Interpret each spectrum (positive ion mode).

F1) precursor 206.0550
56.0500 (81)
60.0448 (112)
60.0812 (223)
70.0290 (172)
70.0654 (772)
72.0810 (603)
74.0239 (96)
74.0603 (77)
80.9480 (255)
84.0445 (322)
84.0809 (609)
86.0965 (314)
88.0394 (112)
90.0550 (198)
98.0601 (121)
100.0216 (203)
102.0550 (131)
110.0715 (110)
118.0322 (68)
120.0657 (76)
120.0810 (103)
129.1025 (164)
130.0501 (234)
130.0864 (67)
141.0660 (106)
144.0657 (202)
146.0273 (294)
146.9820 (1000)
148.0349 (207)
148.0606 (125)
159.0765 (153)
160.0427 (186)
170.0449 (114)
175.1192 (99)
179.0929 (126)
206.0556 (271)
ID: Tentatively Phosphocholine, C[N+](C)(C)CCOP(=O)([O-])O (C5H14NO4P, [M+Na]+). Confidence 0.56. Elutes at 0.3 min.
Peak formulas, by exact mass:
  206.0556 C5H14NNaO4P+ (precursor)
  146.9820 C2H5NaO4P+
  98.0601 C5H8NO+
  86.0965 C5H12N+
  84.0809 C5H10N+
  84.0445 C4H6NO+
  74.0603 C3H8NO+
  72.0810 C4H10N+
  70.0654 C4H8N+
  70.0290 C3H4NO+
  60.0812 C3H10N+
  60.0448 C2H6NO+
  56.0500 C3H6N+
Structure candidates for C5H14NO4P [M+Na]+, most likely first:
  Phosphocholine, C[N+](C)(C)CCOP(=O)([O-])O, p=0.56
  other, p=0.44

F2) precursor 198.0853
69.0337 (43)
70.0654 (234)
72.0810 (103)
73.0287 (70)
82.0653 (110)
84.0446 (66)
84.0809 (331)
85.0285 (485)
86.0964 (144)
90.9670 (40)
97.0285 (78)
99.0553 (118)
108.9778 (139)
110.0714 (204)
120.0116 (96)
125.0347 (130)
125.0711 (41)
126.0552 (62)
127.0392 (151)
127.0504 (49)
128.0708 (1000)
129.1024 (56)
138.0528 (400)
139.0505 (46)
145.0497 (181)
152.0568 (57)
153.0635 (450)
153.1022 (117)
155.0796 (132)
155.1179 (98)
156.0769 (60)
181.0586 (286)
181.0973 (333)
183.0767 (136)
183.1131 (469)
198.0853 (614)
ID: Neutral losses: NH3 to 181.0586, HNCO to 155.0796, CH3NO to 153.0635. Fragments with one fitting formula: 156.0769 C6H10N3O2+, 129.1024 C6H13N2O+, 128.0708 C6H10NO2+, 99.0553 C4H7N2O+, 85.0285 C4H5O2+, 84.0446 C4H6NO+, 73.0287 C3H5O2+, 72.0810 C4H10N+, 70.0654 C4H8N+. Possible markers: 70.0654 (proline immonium). Elutes at 0.3 min.

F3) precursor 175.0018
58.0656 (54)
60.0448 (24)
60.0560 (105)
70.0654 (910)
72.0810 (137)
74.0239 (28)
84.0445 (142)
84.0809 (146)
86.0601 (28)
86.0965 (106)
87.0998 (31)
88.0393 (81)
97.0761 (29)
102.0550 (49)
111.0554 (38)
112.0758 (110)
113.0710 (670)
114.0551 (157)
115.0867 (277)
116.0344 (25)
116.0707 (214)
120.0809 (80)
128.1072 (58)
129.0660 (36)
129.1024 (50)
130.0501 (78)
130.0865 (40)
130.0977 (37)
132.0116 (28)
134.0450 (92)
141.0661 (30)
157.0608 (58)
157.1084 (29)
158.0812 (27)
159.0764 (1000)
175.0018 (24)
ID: Tentative composition C5H4KN4O+. This ion alone may not settle the call. Much of the strong signal is not assigned to this ion. Elutes at 0.3 min.

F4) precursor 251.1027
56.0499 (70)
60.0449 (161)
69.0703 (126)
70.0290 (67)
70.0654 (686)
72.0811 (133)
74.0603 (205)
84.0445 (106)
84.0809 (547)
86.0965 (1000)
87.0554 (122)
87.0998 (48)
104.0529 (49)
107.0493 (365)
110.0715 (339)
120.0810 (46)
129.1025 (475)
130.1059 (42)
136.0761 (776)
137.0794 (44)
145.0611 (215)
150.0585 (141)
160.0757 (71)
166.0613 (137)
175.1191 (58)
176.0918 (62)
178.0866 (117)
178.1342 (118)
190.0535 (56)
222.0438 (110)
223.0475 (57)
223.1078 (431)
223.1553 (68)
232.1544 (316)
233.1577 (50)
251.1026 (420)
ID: Composition C12H15N2O4+; not identified further. Class: Carboxylic acids and derivatives. Confidence 0.99. Elutes at 0.5 min.
Peak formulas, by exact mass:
  251.1026 C12H15N2O4+ (precursor)
  223.1078 C11H15N2O3+
  178.0866 C10H12NO2+
  160.0757 C10H10NO+
  145.0611 C5H9N2O3+
  136.0761 C8H10NO+
  120.0810 C8H10N+
  107.0493 C7H7O+
  87.0554 C3H7N2O+
  84.0809 C5H10N+
  84.0445 C4H6NO+
  74.0603 C3H8NO+
  72.0811 C4H10N+
  70.0654 C4H8N+
  70.0290 C3H4NO+
  69.0703 C5H9+
  60.0449 C2H6NO+
  56.0499 C3H6N+

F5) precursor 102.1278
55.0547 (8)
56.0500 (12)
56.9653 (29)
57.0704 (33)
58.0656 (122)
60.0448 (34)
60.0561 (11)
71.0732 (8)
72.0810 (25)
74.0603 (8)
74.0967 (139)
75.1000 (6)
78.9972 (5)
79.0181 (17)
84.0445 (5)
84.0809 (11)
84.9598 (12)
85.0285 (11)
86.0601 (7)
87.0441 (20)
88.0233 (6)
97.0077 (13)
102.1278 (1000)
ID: Tentatively Triethylamine, CCN(CC)CC (C6H15N, [M+H]+). Confidence 0.54. Elutes at 0.7 min.
Peak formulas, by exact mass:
  102.1278 C6H16N+ (precursor)
  74.0967 C4H12N+
  72.0810 C4H10N+
  58.0656 C3H8N+
  57.0704 C4H9+
  55.0547 C4H7+
Structure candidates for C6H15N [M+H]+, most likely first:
  Triethylamine, CCN(CC)CC, p=0.54
  other, p=0.46

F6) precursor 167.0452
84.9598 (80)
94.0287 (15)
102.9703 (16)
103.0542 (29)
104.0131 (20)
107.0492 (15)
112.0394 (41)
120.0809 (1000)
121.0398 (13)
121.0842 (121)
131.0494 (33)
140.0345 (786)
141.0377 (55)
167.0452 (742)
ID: Tentative composition C7H7N2O3+. Elutes at 0.8 min.

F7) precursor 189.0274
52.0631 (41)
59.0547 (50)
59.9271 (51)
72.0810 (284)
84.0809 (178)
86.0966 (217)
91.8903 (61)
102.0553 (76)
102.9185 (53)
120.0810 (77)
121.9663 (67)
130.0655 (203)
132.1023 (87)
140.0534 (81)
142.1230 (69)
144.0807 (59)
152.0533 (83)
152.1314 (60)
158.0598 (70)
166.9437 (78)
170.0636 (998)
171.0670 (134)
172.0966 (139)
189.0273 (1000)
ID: Composition C7H6N2NaO3+; not identified further. This ion alone may not settle the call. Much of the strong signal is not assigned to this ion. Elutes at 0.8 min.

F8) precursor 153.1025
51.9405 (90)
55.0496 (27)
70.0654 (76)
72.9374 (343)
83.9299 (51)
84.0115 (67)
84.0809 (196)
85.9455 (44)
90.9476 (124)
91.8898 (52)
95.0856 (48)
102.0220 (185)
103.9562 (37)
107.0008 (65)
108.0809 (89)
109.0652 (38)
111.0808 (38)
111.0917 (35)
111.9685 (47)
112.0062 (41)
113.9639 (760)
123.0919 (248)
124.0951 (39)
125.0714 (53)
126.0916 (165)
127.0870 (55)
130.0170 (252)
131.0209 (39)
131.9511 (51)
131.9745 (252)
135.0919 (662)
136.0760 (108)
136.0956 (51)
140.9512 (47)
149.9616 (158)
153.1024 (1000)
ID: Composition C8H13N2O+; not identified further. Elutes at 1.1 min.

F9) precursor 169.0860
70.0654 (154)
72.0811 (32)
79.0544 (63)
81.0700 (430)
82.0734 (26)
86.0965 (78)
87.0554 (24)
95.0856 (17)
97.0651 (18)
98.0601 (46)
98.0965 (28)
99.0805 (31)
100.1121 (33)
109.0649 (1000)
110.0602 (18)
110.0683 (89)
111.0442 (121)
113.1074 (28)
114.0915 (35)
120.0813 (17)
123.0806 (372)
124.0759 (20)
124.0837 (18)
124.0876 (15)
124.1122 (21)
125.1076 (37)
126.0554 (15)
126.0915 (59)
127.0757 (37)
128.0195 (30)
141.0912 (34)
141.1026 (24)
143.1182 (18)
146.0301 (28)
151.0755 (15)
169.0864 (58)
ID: Neutral losses: CH2O2 to 123.0806, C2H4O2 to 109.0649. Fragments with one fitting formula: 123.0806 C8H11O+, 111.0442 C6H7O2+, 109.0649 C7H9O+, 81.0700 C6H9+, 79.0544 C6H7+. Elutes at 1.2 min.

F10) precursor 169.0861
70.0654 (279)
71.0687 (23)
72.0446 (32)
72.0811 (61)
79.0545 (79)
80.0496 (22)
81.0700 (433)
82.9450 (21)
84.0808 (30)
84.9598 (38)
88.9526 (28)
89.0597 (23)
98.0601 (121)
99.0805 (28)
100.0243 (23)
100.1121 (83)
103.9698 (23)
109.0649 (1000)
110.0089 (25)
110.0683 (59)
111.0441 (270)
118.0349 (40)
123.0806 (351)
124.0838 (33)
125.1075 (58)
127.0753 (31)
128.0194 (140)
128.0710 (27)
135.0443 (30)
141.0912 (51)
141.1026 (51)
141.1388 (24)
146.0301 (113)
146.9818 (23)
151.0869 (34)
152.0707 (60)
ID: Neutral losses: CH2O2 to 123.0806, C2H4O2 to 109.0649. Fragments with one fitting formula: 141.0912 C8H13O2+, 123.0806 C8H11O+, 111.0441 C6H7O2+, 109.0649 C7H9O+, 98.0601 C5H8NO+, 81.0700 C6H9+, 79.0545 C6H7+. Elutes at 1.5 min.

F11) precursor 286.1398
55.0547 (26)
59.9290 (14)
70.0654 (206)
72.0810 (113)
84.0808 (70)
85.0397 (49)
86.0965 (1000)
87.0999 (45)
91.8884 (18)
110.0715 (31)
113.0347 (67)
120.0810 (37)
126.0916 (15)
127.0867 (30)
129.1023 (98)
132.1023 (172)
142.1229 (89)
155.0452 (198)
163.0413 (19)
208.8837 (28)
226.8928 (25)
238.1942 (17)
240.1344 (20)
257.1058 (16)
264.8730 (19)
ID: C12H20N3O5+; most likely C12H19N3O5 as [M+H]+. No structure assigned. Confidence 0.90. Elutes at 1.5 min.
Peak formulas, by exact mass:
  155.0452 C6H7N2O3+
  142.1229 C8H16NO+
  132.1023 C6H14NO2+
  129.1023 C6H13N2O+
  113.0347 C4H5N2O2+
  86.0965 C5H12N+
  85.0397 C3H5N2O+
  84.0808 C5H10N+
  72.0810 C4H10N+
  70.0654 C4H8N+
Structure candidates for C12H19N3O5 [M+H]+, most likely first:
  CC(C)CC(NC(=O)CCC1NC(=O)NC1=O)C(=O)O, p=0.26
  other, p=0.74

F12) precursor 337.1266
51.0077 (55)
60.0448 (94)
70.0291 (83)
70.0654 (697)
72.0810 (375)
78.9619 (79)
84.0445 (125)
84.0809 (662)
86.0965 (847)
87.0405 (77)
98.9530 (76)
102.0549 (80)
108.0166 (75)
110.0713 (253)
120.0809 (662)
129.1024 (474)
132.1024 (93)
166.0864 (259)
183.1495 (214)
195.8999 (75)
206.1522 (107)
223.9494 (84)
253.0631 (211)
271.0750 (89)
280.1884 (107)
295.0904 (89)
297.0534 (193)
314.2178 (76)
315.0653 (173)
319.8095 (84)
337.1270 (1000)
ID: Fragments with one fitting formula: 132.1024 C6H14NO2+, 129.1024 C6H13N2O+, 120.0809 C8H10N+, 110.0713 C5H8N3+, 102.0549 C4H8NO2+, 86.0965 C5H12N+, 84.0809 C5H10N+, 84.0445 C4H6NO+, 72.0810 C4H10N+, 70.0654 C4H8N+, 70.0291 C3H4NO+, 60.0448 C2H6NO+. Possible markers: 120.0809 (phenylalanine immonium), 110.0713 (histidine immonium), 86.0965 (leucine or isoleucine immonium). Elutes at 1.6 min.

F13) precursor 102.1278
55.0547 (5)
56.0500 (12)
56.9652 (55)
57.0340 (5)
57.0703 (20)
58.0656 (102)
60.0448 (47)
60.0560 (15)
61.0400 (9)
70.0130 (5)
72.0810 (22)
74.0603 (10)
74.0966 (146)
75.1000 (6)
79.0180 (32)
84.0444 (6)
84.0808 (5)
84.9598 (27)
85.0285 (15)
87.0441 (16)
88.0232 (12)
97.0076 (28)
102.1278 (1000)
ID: C6H16N+; most likely C6H15N as [M+H]+. No structure assigned. Confidence 0.86. Elutes at 1.7 min.
Peak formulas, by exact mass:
  102.1278 C6H16N+ (precursor)
  74.0966 C4H12N+
  72.0810 C4H10N+
  58.0656 C3H8N+
  57.0703 C4H9+
Structure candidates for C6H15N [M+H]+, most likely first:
  Triethylamine, CCN(CC)CC, p=0.44
  other, p=0.56

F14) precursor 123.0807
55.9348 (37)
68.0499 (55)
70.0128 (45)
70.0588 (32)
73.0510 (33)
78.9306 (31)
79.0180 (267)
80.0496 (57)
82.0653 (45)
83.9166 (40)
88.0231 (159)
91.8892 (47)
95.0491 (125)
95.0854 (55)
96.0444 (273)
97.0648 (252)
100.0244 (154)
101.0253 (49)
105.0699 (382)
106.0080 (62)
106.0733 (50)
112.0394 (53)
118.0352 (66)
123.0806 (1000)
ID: C8H11O+; most likely C8H10O as [M+H]+. No structure assigned. Elutes at 1.8 min.

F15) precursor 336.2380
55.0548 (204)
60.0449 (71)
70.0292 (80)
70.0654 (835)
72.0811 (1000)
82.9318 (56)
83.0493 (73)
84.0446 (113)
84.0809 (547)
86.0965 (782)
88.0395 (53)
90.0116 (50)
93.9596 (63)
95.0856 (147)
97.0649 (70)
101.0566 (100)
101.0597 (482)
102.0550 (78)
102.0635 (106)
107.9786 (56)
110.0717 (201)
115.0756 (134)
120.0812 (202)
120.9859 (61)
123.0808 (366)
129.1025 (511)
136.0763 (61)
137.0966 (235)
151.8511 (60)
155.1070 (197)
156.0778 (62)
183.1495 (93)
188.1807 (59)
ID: Tentative composition C16H34NO6+. This spectrum alone may not be enough to confirm it. Confidence 0.69. Elutes at 1.8 min.
Peak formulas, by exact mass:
  155.1070 C9H15O2+
  137.0966 C9H13O+
  136.0763 C8H10NO+
  123.0808 C8H11O+
  120.0812 C8H10N+
  115.0756 C6H11O2+
  102.0550 C4H8NO2+
  101.0597 C5H9O2+
  97.0649 C6H9O+
  95.0856 C7H11+
  88.0395 C3H6NO2+
  86.0965 C5H12N+
  84.0809 C5H10N+
  84.0446 C4H6NO+
  83.0493 C5H7O+
  72.0811 C4H10N+
  70.0654 C4H8N+
  70.0292 C3H4NO+
  60.0449 C2H6NO+
  55.0548 C4H7+

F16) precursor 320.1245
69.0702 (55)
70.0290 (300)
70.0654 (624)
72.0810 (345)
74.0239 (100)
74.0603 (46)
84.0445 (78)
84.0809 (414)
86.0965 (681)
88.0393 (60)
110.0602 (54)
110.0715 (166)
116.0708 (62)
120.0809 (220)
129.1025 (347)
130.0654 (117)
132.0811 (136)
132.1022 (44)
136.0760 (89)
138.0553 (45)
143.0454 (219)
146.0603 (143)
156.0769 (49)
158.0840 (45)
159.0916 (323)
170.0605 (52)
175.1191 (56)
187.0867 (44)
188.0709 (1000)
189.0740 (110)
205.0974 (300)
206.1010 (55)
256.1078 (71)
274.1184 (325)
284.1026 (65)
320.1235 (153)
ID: Tentatively aspartyltryptophan, NC(CC(=O)O)C(=O)NC(Cc1c[nH]c2ccccc12)C(=O)O or a related isomer (C15H17N3O5, [M+H]+). Class: Carboxylic acids and derivatives. Confidence 0.69. Elutes at 2.1 min.
Peak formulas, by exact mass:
  320.1235 C15H18N3O5+ (precursor)
  284.1026 C15H14N3O3+
  274.1184 C14H16N3O3+
  256.1078 C14H14N3O2+
  205.0974 C11H13N2O2+
  188.0709 C11H10NO2+
  187.0867 C11H11N2O+
  170.0605 C11H8NO+
  159.0916 C10H11N2+
  156.0769 C6H10N3O2+
  146.0603 C9H8NO+
  143.0454 C5H7N2O3+
  138.0553 C7H8NO2+
  136.0760 C8H10NO+
  132.0811 C9H10N+
  130.0654 C9H8N+
  129.1025 C6H13N2O+
  120.0809 C8H10N+
  116.0708 C5H10NO2+
  110.0715 C5H8N3+
  110.0602 C6H8NO+
  88.0393 C3H6NO2+
  86.0965 C5H12N+
  84.0809 C5H10N+
  84.0445 C4H6NO+
  74.0603 C3H8NO+
  74.0239 C2H4NO2+
  72.0810 C4H10N+
  70.0654 C4H8N+
  70.0290 C3H4NO+
  69.0702 C5H9+
Structure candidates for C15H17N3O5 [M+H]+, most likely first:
  aspartyltryptophan, NC(CC(=O)O)C(=O)NC(Cc1c[nH]c2ccccc12)C(=O)O, p=0.69
  NC(CC(=O)NC(Cc1c[nH]c2ccccc12)C(=O)O)C(=O)O, p=0.03
  other, p=0.28

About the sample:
Species: Clostridium sordelli
Mass spectrometer: Q Exactive
Study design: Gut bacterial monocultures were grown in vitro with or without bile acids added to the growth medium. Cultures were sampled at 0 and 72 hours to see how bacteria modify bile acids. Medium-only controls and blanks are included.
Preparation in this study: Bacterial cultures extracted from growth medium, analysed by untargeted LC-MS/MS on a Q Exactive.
Time: 72 h
Strain: G001950115 | Paraclostridium sordellii A032
Treatment: bile acids added
Material: bacterial culture
Dataset: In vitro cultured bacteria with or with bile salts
Keywords: Bile acids, Mono-culture
MassIVE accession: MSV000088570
